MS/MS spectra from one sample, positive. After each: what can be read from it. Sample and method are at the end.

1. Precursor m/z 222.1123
58.0656 ... 420 [C3H8N+];
84.0807 ... 81 [C5H10N+];
90.9767 ... 95;
91.0541 ... 144 [C7H7+];
119.0491 ... 458 [C8H7O+];
119.0726 ... 66;
120.0807 ... 306 [C8H10N+];
129.1023 ... 41;
130.0650 ... 64 [C9H8N+];
135.0440 ... 108 [C8H7O2+];
149.0594 ... 57 [C9H9O2+];
158.0966 ... 196 [C11H12N+];
163.0390 ... 147 [C9H7O3+];
176.0711 ... 117 [C10H10NO2+];
176.1069 ... 999 [C11H14NO+];
177.1104 ... 128;
178.1225 ... 403 [C11H16NO+];
179.1259 ... 48;
203.1480 ... 99;
206.1175 ... 253;
222.1121 ... 895 [C12H16NO3+ precursor]
Annotation: Likely formula C12H15NO3 ([M+H]+, ion C12H16NO3+). Elutes at 44 s.

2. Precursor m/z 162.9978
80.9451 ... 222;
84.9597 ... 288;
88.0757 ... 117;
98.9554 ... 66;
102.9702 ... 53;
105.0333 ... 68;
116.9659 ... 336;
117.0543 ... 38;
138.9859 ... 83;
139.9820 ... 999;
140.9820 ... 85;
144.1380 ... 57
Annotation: Reads as inorganic or metal-containing ion. Elutes at 44 s.

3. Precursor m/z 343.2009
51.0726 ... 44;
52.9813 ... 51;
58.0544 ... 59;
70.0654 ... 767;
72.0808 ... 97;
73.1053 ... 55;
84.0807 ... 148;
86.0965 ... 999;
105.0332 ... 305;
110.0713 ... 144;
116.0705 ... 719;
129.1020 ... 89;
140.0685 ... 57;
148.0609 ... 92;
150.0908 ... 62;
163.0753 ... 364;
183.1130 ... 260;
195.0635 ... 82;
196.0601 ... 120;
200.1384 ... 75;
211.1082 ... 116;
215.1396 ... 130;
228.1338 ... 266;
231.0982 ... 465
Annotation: Low-mass fragments fit 116.0705 C5H10NO2+, 86.0965 C5H12N+, 84.0807 C5H10N+, 72.0808 C4H10N+, 70.0654 C4H8N+. No confident formula. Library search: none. Elutes at 47 s.

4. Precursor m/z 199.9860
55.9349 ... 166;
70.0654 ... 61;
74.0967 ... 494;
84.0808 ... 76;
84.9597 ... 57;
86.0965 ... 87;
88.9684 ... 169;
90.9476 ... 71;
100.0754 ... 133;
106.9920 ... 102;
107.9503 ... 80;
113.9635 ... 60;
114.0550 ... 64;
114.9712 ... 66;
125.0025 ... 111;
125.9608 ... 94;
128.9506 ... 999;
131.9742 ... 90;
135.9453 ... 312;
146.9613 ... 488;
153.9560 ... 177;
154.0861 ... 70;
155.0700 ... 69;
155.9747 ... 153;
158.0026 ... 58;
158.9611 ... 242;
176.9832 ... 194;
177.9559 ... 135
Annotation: Reads as inorganic or metal-containing ion. Elutes at 48 s.

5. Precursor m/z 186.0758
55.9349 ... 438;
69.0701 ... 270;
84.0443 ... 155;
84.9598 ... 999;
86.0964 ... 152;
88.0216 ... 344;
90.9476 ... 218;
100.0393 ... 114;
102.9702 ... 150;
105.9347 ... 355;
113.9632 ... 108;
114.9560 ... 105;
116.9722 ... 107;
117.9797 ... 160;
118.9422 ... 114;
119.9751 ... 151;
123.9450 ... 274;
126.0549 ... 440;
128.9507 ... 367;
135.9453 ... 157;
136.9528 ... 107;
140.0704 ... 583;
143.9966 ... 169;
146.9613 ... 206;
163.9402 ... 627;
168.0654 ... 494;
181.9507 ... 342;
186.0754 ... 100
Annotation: Likely formula C8H11NO4 ([M+H]+, ion C8H12NO4+). Some main peaks are unassigned, so the spectrum may be mixed. Elutes at 49 s.

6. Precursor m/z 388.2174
70.0653 ... 298 [C4H8N+];
72.0810 ... 400 [C4H10N+];
74.0602 ... 32;
84.0445 ... 61 [C4H6NO+];
84.0808 ... 53 [C5H10N+];
86.0965 ... 999 [C5H12N+];
101.0708 ... 125 [C4H9N2O+];
116.0701 ... 119 [C5H10NO2+];
129.0656 ... 60 [C5H9N2O2+];
129.1023 ... 57 [C6H13N2O+];
132.1020 ... 47 [C6H14NO2+];
143.1177 ... 55 [C7H15N2O+];
148.0605 ... 53;
171.1122 ... 72 [C8H15N2O2+];
187.1073 ... 36;
197.1279 ... 54 [C10H17N2O2+];
201.0878 ... 55 [C8H13N2O4+];
203.1371 ... 47;
212.9231 ... 36;
215.1383 ... 68 [C10H19N2O3+];
273.1419 ... 34;
370.2085 ... 68 [C16H28N5O5+]
Annotation: Tentative composition C16H30N5O6+. Elutes at 50 s.

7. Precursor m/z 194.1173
58.0656 ... 147 [C3H8N+];
70.0653 ... 24 [C4H8N+];
84.0807 ... 18;
86.0964 ... 19 [C5H12N+];
89.0596 ... 39;
107.0491 ... 38 [C7H7O+];
117.0331 ... 16;
124.0423 ... 22;
135.0439 ... 470 [C8H7O2+];
136.0474 ... 33;
141.9703 ... 32;
145.0283 ... 79;
148.1120 ... 104 [C10H14N+];
149.0595 ... 31 [C9H9O2+];
170.9725 ... 47;
176.0701 ... 18;
177.0546 ... 149;
194.1173 ... 999 [C11H16NO2+ precursor]
Annotation: Likely formula C11H15NO2 ([M+H]+, ion C11H16NO2+). Elutes at 52 s.

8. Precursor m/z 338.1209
66.9777 ... 28;
70.0653 ... 148 [C4H8N+];
72.0810 ... 182 [C4H10N+];
84.0443 ... 48 [C4H6NO+];
84.0808 ... 80 [C5H10N+];
84.8996 ... 30;
86.0964 ... 193 [C5H12N+];
88.0392 ... 73 [C3H6NO2+];
91.0242 ... 30;
102.0549 ... 45 [C4H8NO2+];
116.0703 ... 47 [C5H10NO2+];
120.0808 ... 595 [C8H10N+];
121.0837 ... 34;
127.0501 ... 51;
129.1018 ... 170;
130.0861 ... 48 [C6H12NO2+];
137.0080 ... 35 [C3H5O6+];
146.0604 ... 53 [C9H8NO+];
155.0444 ... 51;
172.0724 ... 46;
177.1023 ... 412;
205.0708 ... 322 [C8H13O6+];
206.0781 ... 140;
226.0792 ... 56;
338.1204 ... 999 [C16H20NO7+ precursor]
Annotation: Tentative composition C16H20NO7+. This spectrum alone may not be enough to confirm it. Elutes at 52 s.
Candidates for C16H19NO7 [M+H]+, with the chance of each: 1-DL-(Indole-3-acetyl)-myo-inositol, O=C(Cc1c[nH]c2ccccc12)OC1C(O)C(O)C(O)C(O)C1O: 0.12; Iaa-glucose, O=C(Cc1c[nH]c2ccccc12)OC1OC(CO)C(O)C(O)C1O: 0.05; something else: 0.83

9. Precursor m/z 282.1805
56.9926 ... 35;
60.0448 ... 40 [C2H6NO+];
69.0701 ... 52 [C5H9+];
70.0654 ... 84 [C4H8N+];
71.0492 ... 40 [C4H7O+];
71.0857 ... 49 [C5H11+];
72.0811 ... 70 [C4H10N+];
84.0809 ... 151 [C5H10N+];
86.0964 ... 198 [C5H12N+];
95.0606 ... 39 [C5H7N2+];
107.1336 ... 39;
110.0713 ... 680 [C5H8N3+];
116.0697 ... 40 [C5H10NO2+];
120.0806 ... 214 [C8H10N+];
121.1006 ... 44;
128.0704 ... 60 [C6H10NO2+];
129.1017 ... 75 [C6H13N2O+];
134.0950 ... 41;
156.0762 ... 153 [C6H10N3O2+];
225.9137 ... 40;
236.1752 ... 438 [C13H22N3O+];
237.1801 ... 58;
242.0324 ... 160;
282.1803 ... 999 [C14H24N3O3+ precursor]
Annotation: Tentatively 3-(1H-imidazol-5-yl)-2-(octanoylamino)propanoic acid, CCCCCCCC(=O)NC(Cc1cnc[nH]1)C(=O)O or a related isomer (C14H23N3O3, [M+H]+). Class: Carboxylic acids and derivatives. Elutes at 53 s.
Candidates for C14H23N3O3 [M+H]+, with the chance of each: 3-(1H-imidazol-5-yl)-2-(octanoylamino)propanoic acid, CCCCCCCC(=O)NC(Cc1cnc[nH]1)C(=O)O: 0.27; CCCC(CCC)C(=O)NC(Cc1cnc[nH]1)C(=O)O: 0.05; 2-[butanoyl(butyl)amino]-3-(1H-imidazol-5-yl)propanoic acid, CCCCN(C(=O)CCC)C(Cc1cnc[nH]1)C(=O)O: 0.03; something else: 0.65

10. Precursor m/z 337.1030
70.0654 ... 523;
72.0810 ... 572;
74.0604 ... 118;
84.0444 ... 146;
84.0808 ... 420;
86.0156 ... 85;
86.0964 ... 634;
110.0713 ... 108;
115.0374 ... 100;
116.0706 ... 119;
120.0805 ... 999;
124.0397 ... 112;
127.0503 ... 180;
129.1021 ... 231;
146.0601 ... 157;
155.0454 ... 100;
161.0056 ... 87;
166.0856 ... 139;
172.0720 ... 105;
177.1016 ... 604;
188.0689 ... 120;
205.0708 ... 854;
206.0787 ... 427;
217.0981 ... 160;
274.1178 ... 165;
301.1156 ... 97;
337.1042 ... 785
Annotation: Candidate ion formulas, none certain: C15H17N2O7+ (96% of fragment height). Top candidate: [M+H]+ of C15H16N2O7. If C15H17N2O7+: peaks explained: 217.0981 C12H13N2O2+, 205.0708 C8H13O6+, 177.1016 C10H13N2O+, 166.0856 C9H12NO2+, 155.0454 C6H7N2O3+, 146.0601 C9H8NO+, 127.0503 C5H7N2O2+, 124.0397 C6H6NO2+, 120.0805 C8H10N+, 116.0706 C5H10NO2+, 86.0964 C5H12N+, 84.0808 C5H10N+, 84.0444 C4H6NO+, 74.0604 C3H8NO+, 72.0810 C4H10N+, 70.0654 C4H8N+. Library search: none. Elutes at 54 s.

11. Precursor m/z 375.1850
70.0654 ... 196 [C4H8N+];
72.0810 ... 280 [C4H10N+];
84.0446 ... 601 [C4H6NO+];
84.0808 ... 229 [C5H10N+];
86.0965 ... 999 [C5H12N+];
87.0553 ... 286 [C3H7N2O+];
102.0550 ... 515 [C4H8NO2+];
129.0655 ... 70 [C5H9N2O2+];
132.1020 ... 418 [C6H14NO2+];
139.0841 ... 513;
157.0606 ... 78 [C6H9N2O3+];
159.1139 ... 88 [C7H15N2O2+];
181.0603 ... 268 [C8H9N2O3+];
196.0953 ... 71;
198.0870 ... 72 [C8H12N3O3+];
199.0713 ... 293 [C8H11N2O4+];
201.1230 ... 95 [C9H17N2O3+];
203.1397 ... 70 [C9H19N2O3+];
209.0552 ... 113;
216.0985 ... 352 [C8H14N3O4+];
226.0820 ... 484 [C9H12N3O4+];
243.1330 ... 97 [C11H19N2O4+];
244.0918 ... 436 [C9H14N3O5+];
246.0699 ... 186;
294.1440 ... 194 [C14H20N3O4+];
333.0934 ... 100;
341.1361 ... 76;
357.1762 ... 105 [C15H25N4O6+]
Annotation: Tentatively Asn-Glu-Ile, CCC(C)C(NC(=O)C(CCC(=O)O)NC(=O)C(N)CC(N)=O)C(=O)O or a related isomer (C15H26N4O7, [M+H]+). Elutes at 55 s.
Candidates for C15H26N4O7 [M+H]+, with the chance of each: Asn-Glu-Ile, CCC(C)C(NC(=O)C(CCC(=O)O)NC(=O)C(N)CC(N)=O)C(=O)O: 0.34; Asn-Glu-Leu, CC(C)CC(NC(=O)C(CCC(=O)O)NC(=O)C(N)CC(N)=O)C(=O)O: 0.03; something else: 0.63

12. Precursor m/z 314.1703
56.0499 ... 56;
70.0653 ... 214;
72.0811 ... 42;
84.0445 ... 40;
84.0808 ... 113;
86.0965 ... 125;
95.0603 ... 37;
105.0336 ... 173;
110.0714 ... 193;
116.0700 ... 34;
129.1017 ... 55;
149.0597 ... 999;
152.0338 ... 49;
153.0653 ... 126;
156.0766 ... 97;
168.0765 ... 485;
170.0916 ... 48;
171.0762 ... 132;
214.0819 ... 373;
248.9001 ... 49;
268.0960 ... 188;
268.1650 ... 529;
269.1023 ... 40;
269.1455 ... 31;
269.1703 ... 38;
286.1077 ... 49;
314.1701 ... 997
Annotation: Precursor loses CH2O2 to 268.1650. Candidate ion formulas, none certain: C14H24N3O5+ (89% of fragment height). Top candidate: [M+H]+ of C14H23N3O5. If C14H24N3O5+: fragment formulas: 268.1650 C13H22N3O3+, 214.0819 C8H12N3O4+, 171.0762 C7H11N2O3+, 170.0916 C7H12N3O2+, 168.0765 C7H10N3O2+, 156.0766 C6H10N3O2+, 153.0653 C7H9N2O2+, 152.0338 C7H6NO3+, 149.0597 C9H9O2+, 129.1017 C6H13N2O+, 110.0714 C5H8N3+, 105.0336 C7H5O+, 86.0965 C5H12N+, 84.0808 C5H10N+, 72.0811 C4H10N+, 70.0653 C4H8N+, 56.0499 C3H6N+. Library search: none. Elutes at 57 s.

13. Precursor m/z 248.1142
56.0500 ... 29 [C3H6N+];
70.0654 ... 82 [C4H8N+];
72.0810 ... 11 [C4H10N+];
84.0808 ... 13 [C5H10N+];
84.9595 ... 11;
86.0965 ... 83;
104.0527 ... 20;
110.0713 ... 7 [C5H8N3+];
112.0869 ... 57 [C5H10N3+];
116.0706 ... 25 [C5H10NO2+];
120.0813 ... 8 [C8H10N+];
124.0867 ... 53 [C6H10N3+];
130.0647 ... 8 [C9H8N+];
134.0811 ... 23;
141.0543 ... 7;
146.0598 ... 31 [C9H8NO+];
171.0915 ... 29;
172.0757 ... 36;
189.1015 ... 21;
190.0869 ... 9;
192.9112 ... 10;
213.1021 ... 24 [C11H11N5+•];
215.0800 ... 35 [C10H9N5O+•];
217.0954 ... 41 [C10H11N5O+•];
218.1033 ... 11 [C10H12N5O+];
230.1032 ... 128 [C11H12N5O+];
231.1124 ... 65 [C11H13N5O+•];
248.1140 ... 999 [C11H14N5O2+ precursor]
Annotation: Tentative composition C11H14N5O2+. A better scan would help confirm this. Elutes at 59 s.

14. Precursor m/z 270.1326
55.0546 ... 40 [C4H7+];
57.0703 ... 35 [C4H9+];
67.0544 ... 51 [C5H7+];
69.0703 ... 26 [C5H9+];
70.0655 ... 106 [C4H8N+];
71.0492 ... 25 [C4H7O+];
72.0810 ... 44 [C4H10N+];
81.0700 ... 26 [C6H9+];
84.0808 ... 49 [C5H10N+];
85.0648 ... 118 [C5H9O+];
86.0966 ... 105 [C5H12N+];
88.0757 ... 37 [C4H10NO+];
95.0853 ... 38 [C7H11+];
98.0601 ... 26 [C5H8NO+];
102.0916 ... 37 [C5H12NO+];
109.1009 ... 22 [C8H13+];
110.0596 ... 37 [C6H8NO+];
110.0710 ... 32;
116.0704 ... 91 [C5H10NO2+];
140.0706 ... 289 [C7H10NO2+];
183.1490 ... 107;
211.1441 ... 350;
219.1133 ... 23;
224.1278 ... 273 [C12H18NO3+];
225.1299 ... 28;
228.9130 ... 32;
253.1664 ... 52;
270.1328 ... 999 [C13H20NO5+ precursor]
Annotation: Likely formula C13H19NO5 ([M+H]+, ion C13H20NO5+). A better scan would help confirm this. Elutes at 59 s.

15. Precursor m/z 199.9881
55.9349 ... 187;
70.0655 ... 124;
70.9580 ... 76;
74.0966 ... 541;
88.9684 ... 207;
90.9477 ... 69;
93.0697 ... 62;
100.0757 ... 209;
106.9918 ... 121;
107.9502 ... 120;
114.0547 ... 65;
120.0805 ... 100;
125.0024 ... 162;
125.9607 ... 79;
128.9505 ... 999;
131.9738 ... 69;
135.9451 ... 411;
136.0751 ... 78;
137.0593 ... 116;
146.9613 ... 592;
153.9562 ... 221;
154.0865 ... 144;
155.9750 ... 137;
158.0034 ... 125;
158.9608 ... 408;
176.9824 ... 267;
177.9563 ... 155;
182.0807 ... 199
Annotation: Probably not a sample metabolite as such: iron adduct ion, FeC4H13O3Cl+. Elutes at 59 s.

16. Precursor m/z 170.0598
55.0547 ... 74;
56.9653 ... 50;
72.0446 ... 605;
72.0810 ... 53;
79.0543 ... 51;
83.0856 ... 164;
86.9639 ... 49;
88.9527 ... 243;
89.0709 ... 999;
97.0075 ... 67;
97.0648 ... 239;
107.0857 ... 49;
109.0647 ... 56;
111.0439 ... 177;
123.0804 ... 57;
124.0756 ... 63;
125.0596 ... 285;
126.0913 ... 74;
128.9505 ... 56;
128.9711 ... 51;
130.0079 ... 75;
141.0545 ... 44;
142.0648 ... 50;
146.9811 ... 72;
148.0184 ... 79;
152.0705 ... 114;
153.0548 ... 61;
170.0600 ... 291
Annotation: Tentative composition C11H8NO+. This spectrum alone may not be enough to confirm it. Some main peaks are unassigned, so the spectrum may be mixed. Elutes at 60 s.

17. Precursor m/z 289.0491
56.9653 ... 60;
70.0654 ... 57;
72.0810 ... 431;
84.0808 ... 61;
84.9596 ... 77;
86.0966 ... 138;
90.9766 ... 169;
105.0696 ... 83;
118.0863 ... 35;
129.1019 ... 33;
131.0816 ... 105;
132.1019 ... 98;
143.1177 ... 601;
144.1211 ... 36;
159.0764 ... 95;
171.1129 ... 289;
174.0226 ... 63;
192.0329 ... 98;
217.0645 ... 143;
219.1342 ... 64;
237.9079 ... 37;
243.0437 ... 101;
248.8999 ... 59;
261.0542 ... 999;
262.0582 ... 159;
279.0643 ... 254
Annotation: Precursor loses CO to 261.0542, CH2O2 to 243.0437. Candidate ion formulas, none certain: C12H15Cl2N2O2+ (69% of fragment height). Top candidate: [M+H]+ of C12H14Cl2N2O2. If C12H15Cl2N2O2+: assigned ions: 261.0542 C11H15Cl2N2O+, 243.0437 C11H13Cl2N2+, 192.0329 C8H12Cl2N+, 171.1129 C8H15N2O2+, 132.1019 C6H14NO2+, 131.0816 C5H11N2O2+, 105.0696 C8H9+, 86.0966 C5H12N+, 84.9596 CH3Cl2+, 84.0808 C5H10N+, 72.0810 C4H10N+, 70.0654 C4H8N+. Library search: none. Elutes at 62 s.

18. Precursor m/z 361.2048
70.0655 ... 229 [C4H8N+];
72.0812 ... 540 [C4H10N+];
74.0602 ... 438 [C3H8NO+];
83.0607 ... 100 [C4H7N2+];
84.0445 ... 303 [C4H6NO+];
84.0808 ... 336 [C5H10N+];
86.0965 ... 999 [C5H12N+];
101.0711 ... 83 [C4H9N2O+];
110.0710 ... 130 [C5H8N3+];
116.0705 ... 99 [C5H10NO2+];
129.0659 ... 78 [C5H9N2O2+];
129.1021 ... 82 [C6H13N2O+];
132.1020 ... 622 [C6H14NO2+];
140.0699 ... 288 [C7H10NO2+];
156.0767 ... 259 [C6H10N3O2+];
164.1063 ... 69 [C10H14NO+];
184.1080 ... 218 [C8H14N3O2+];
185.0924 ... 202 [C8H13N2O3+];
200.1276 ... 126 [C10H18NO3+];
212.1031 ... 114 [C9H14N3O3+];
215.1395 ... 266 [C10H19N2O3+];
230.1134 ... 317 [C9H16N3O4+];
233.1502 ... 220 [C10H21N2O4+];
272.1599 ... 97 [C12H22N3O4+];
307.1648 ... 232;
316.1194 ... 73;
325.1790 ... 234;
343.1960 ... 369 [C15H27N4O5+]
Annotation: Tentatively Gln-Thr-Leu, CC(C)CC(NC(=O)C(NC(=O)C(N)CCC(N)=O)C(C)O)C(=O)O or a related isomer (C15H28N4O6, [M+H]+). Elutes at 62 s.
Candidates for C15H28N4O6 [M+H]+, with the chance of each: Gln-Thr-Leu, CC(C)CC(NC(=O)C(NC(=O)C(N)CCC(N)=O)C(C)O)C(=O)O: 0.30; Gln-Thr-Ile, CCC(C)C(NC(=O)C(NC(=O)C(N)CCC(N)=O)C(C)O)C(=O)O: 0.11; something else: 0.59

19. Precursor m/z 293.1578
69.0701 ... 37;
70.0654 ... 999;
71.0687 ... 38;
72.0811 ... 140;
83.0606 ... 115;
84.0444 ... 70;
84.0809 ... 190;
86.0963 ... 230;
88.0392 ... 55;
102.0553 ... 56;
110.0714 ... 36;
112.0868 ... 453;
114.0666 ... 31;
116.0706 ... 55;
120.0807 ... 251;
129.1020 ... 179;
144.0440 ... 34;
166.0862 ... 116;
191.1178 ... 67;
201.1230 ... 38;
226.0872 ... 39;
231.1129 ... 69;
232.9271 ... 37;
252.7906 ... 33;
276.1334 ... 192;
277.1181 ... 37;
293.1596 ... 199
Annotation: Low-mass fragments fit 120.0807 C8H10N+, 116.0706 C5H10NO2+, 102.0553 C4H8NO2+, 88.0392 C3H6NO2+, 86.0963 C5H12N+, 84.0809 C5H10N+, 84.0444 C4H6NO+, 83.0606 C4H7N2+, 72.0811 C4H10N+, 70.0654 C4H8N+. Candidate ion formulas, none certain: C12H22N4NaO3+ (88% of fragment height). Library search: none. Elutes at 63 s.

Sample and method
Source: Mus musculus
Acquired on: Q Exactive
This injection: material: feces; strain: C57BL/6N; method: C18 UHPLC, Q Exactive, positive mode
Study: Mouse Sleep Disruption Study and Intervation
